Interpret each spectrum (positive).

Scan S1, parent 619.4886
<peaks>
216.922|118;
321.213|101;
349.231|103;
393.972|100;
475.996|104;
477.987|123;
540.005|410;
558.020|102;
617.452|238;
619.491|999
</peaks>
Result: Best ion formula, uncertain: C36H68NaO6+. The call may need more than this one scan. Some main peaks are unassigned, so the spectrum may be mixed. Eluted at 9.0 min.

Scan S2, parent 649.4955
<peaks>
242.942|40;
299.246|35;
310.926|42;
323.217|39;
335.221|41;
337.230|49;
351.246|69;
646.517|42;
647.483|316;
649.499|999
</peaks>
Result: Best ion formula, uncertain: C37H70NaO7+. This ion alone may not settle the call. Eluted at 9.0 min.

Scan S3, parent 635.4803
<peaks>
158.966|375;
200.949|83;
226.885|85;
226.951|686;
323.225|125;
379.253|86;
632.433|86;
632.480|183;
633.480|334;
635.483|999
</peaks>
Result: Best ion formula, uncertain: C38H67O7+. This ion alone may not settle the call. Some main peaks are unassigned, so the spectrum may be mixed. Eluted at 9.0 min.

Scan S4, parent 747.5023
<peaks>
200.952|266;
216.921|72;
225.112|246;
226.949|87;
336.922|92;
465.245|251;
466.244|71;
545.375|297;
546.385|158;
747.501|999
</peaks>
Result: Best ion formula, uncertain: C43H71O10+. This scan alone may not settle the call. Eluted at 9.0 min.

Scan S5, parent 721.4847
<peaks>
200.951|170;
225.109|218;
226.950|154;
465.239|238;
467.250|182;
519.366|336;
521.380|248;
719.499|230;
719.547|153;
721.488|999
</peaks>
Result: Composition C39H70NaO10+; not identified further. This scan alone may not settle the call. Eluted at 9.0 min.

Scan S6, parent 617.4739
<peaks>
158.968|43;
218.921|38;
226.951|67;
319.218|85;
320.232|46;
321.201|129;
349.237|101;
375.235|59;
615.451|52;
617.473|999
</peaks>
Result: Best ion formula, uncertain: C38H65O6+. This ion alone may not settle the call. Eluted at 9.1 min.

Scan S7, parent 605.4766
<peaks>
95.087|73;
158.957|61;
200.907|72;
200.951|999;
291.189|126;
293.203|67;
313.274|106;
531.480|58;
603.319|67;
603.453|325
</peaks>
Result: Best ion formula, uncertain: C37H65O6+. This scan alone may not settle the call. Some main peaks are unassigned, so the spectrum may be mixed. Eluted at 9.1 min.

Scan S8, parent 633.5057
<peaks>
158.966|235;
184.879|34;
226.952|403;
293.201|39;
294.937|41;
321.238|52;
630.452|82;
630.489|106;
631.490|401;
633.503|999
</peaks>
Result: Composition C39H69O6+; not identified further. This scan alone may not settle the call. Eluted at 9.1 min.

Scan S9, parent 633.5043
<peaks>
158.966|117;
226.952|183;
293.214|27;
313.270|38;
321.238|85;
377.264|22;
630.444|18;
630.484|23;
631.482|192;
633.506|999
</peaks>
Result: Composition C39H69O6+; not identified further. This scan alone may not settle the call. Eluted at 9.1 min.

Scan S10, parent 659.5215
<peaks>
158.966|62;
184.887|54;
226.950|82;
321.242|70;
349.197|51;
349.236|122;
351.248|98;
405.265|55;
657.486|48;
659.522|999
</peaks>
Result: Composition C39H72NaO6+; not identified further. This scan alone may not settle the call. Eluted at 9.1 min.

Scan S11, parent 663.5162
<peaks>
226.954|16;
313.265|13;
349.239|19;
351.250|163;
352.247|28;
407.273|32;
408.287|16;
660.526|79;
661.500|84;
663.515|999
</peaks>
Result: Ion C38H72NaO7+, likely [M+Na]+ of C38H72O7; structure open. This scan alone may not settle the call. Eluted at 9.2 min.
Peaks: 349.239: C21H33O4+ | 407.273: C22H40NaO5+ | 663.515: C38H72NaO7+ (precursor)

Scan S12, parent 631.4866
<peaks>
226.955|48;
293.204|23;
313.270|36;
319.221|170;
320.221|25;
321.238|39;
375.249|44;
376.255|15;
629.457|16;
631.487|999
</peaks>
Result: Ion C37H68NaO6+, likely [M+Na]+ of C37H68O6; structure open. Eluted at 9.2 min.
Peaks: 319.221: C18H32NaO3+ | 321.238: C18H34NaO3+ | 375.249: C21H36NaO4+ | 631.487: C37H68NaO6+ (precursor)

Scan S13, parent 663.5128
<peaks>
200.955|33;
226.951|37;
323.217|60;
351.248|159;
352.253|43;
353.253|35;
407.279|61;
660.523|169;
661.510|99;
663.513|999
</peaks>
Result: Best ion formula, uncertain: C38H72NaO7+. This scan alone may not settle the call. Eluted at 9.2 min.

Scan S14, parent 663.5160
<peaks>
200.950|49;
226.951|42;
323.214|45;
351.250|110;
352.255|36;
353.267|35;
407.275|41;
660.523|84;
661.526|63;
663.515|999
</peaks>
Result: Best ion formula, uncertain: C38H72NaO7+. This scan alone may not settle the call. Eluted at 9.3 min.

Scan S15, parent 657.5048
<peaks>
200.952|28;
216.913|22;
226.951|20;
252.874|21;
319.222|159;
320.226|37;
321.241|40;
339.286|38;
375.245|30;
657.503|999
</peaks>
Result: Ion C39H70NaO6+, likely [M+Na]+ of C39H70O6; structure open. Eluted at 9.3 min.
Peaks: 319.222: C18H32NaO3+ | 657.503: C39H70NaO6+ (precursor)

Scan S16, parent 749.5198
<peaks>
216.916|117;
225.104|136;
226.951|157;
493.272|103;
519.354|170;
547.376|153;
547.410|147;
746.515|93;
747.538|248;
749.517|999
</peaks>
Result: No confident match or formula. Eluted at 9.3 min.

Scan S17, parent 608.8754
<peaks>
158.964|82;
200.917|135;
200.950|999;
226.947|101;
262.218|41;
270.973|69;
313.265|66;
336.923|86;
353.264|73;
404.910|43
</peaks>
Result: Reads as inorganic or metal-containing ion. Eluted at 9.3 min.

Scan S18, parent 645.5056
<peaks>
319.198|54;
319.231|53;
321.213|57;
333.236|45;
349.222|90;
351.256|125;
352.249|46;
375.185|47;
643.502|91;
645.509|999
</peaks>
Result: Best ion formula, uncertain: C38H70NaO6+. This scan alone may not settle the call. Eluted at 9.4 min.

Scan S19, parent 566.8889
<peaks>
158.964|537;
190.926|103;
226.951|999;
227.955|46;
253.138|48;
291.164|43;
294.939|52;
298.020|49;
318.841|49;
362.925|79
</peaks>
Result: Reads as inorganic or metal-containing ion. Eluted at 9.5 min.

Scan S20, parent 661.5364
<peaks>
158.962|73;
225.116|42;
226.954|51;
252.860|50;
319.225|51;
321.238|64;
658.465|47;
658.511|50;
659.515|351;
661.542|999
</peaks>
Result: Best ion formula, uncertain: C36H73N2O8+. This scan alone may not settle the call. Eluted at 9.5 min.

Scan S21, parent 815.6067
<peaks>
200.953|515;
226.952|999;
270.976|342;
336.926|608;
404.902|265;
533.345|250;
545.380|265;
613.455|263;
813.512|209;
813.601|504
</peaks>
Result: Best ion formula, uncertain: C48H84N2O6P+. This scan alone may not settle the call. Eluted at 9.6 min.

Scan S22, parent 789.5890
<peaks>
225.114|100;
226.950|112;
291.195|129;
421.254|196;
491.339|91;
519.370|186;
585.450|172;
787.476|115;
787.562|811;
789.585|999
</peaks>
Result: Best ion formula, uncertain: C46H82N2O6P+. This scan alone may not settle the call. Eluted at 9.6 min.

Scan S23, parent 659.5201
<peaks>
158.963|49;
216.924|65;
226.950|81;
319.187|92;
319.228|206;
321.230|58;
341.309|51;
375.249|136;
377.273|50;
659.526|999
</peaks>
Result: Best ion formula, uncertain: C39H72NaO6+. This scan alone may not settle the call. Eluted at 9.7 min.

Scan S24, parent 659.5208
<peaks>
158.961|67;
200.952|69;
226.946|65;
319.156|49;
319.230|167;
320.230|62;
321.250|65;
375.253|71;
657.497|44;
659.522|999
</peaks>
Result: Best ion formula, uncertain: C39H72NaO6+. This scan alone may not settle the call. Eluted at 9.7 min.

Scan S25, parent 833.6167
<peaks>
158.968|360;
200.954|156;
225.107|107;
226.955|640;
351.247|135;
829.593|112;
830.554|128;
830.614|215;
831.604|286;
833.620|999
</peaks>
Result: Best ion formula, uncertain: C48H86N2O7P+. This ion alone may not settle the call. Eluted at 9.8 min.

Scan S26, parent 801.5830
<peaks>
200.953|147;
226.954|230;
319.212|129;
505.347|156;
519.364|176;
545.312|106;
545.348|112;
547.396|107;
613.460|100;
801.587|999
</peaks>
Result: Best ion formula, uncertain: C44H83NO9P+. The selected precursor is its M+1 isotope peak. Eluted at 9.9 min.

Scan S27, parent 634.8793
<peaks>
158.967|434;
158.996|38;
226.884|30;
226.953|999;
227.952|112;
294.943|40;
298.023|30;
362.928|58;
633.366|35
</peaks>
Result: Reads as inorganic or metal-containing ion. Eluted at 9.9 min.

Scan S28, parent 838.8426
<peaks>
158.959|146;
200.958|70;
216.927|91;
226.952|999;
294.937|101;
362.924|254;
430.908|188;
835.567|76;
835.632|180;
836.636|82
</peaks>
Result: Reads as salt cluster ion (C12H8O20F6Na11+). Eluted at 9.9 min.

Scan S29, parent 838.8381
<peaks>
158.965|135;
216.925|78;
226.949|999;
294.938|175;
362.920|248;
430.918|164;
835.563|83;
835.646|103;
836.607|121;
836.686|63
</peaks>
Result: Reads as salt cluster ion (C12H8O20F6Na11+). This scan alone may not settle the call. Eluted at 10.0 min.

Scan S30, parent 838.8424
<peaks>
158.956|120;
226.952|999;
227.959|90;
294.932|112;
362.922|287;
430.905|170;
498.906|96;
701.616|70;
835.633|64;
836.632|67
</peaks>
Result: Reads as salt cluster ion (C12H12O24Na13+). This scan alone may not settle the call. Eluted at 10.1 min.

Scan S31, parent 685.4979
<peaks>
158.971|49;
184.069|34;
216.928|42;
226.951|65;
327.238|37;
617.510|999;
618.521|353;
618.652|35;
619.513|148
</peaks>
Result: Reads as siloxane background ion. This scan alone may not settle the call. Eluted at 10.3 min.

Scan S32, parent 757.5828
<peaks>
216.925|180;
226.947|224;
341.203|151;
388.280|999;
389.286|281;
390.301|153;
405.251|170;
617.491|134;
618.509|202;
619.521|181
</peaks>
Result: Formula candidates: C42H82N2O7P+ 0.09. Eluted at 10.5 min.

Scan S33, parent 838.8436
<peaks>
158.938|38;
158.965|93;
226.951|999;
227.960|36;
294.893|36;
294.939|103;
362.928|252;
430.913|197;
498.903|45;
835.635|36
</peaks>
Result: Reads as salt cluster ion (C12H8O20F6Na11+). Eluted at 10.6 min.

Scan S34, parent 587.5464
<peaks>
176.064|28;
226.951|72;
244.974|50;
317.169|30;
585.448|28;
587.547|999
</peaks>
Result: Reads as inorganic or metal-containing ion. This scan alone may not settle the call. Eluted at 10.7 min.

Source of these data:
Source given for the study: animalia
Instrument: maXis
Preparation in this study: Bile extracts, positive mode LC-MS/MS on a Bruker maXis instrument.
Method: positive mode LC-MS/MS, maXis
Material: bile
Data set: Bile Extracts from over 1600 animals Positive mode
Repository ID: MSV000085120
